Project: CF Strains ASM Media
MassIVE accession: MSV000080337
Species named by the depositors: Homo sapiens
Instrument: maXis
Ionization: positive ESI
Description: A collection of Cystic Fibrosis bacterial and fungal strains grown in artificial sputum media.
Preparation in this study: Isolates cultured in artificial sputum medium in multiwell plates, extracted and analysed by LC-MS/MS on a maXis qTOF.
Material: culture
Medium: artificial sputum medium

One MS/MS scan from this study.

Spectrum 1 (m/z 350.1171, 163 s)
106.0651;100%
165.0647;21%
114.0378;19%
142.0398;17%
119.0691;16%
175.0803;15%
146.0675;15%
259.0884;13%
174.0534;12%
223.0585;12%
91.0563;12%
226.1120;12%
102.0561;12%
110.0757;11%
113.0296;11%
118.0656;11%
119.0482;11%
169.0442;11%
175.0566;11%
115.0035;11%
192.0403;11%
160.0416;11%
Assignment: Likely Ampicillin, CC1(C)SC2C(NC(=O)C(N)c3ccccc3)C(=O)N2C1C(=O)O or a close isomer (C16H19N3O4S, [M+H]+).
Structure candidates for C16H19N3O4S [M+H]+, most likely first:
  Ampicillin, CC1(C)SC2C(NC(=O)C(N)c3ccccc3)C(=O)N2C1C(=O)O 0.78
  CC1(C)SC(=O)C(NC(=O)C(N)c2ccccc2)=CNC1C(=O)O 0.05
  CC1(C(=O)O)CSC2C(NC(=O)C(N)c3ccccc3)C(=O)N2C1 0.03
  CC1(C)SC2(N)C(C(=O)C(N)c3ccccc3)C(=O)N2C1C(=O)O 0.03
  something else 0.11
Fragment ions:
  m/z 91.0563 C4H11S+
  m/z 102.0561 C4H8NO2+
  m/z 106.0651 C7H8N+
  m/z 114.0378 C5H8NS+
  m/z 115.0035 C4H3O4+
  m/z 118.0656 C8H8N+
  m/z 119.0482 C8H7O+
  m/z 160.0416 C6H10NO2S+
  m/z 165.0647 C8H9N2O2+
  m/z 169.0442 C7H9N2OS+
  m/z 175.0566 C11H11S+
  m/z 175.0803 C8H15O2S+
  m/z 192.0403 C8H6N3O3+
  m/z 223.0585 C15H11S+
  m/z 259.0884 C14H15N2OS+ (loss of C2H5NO3)
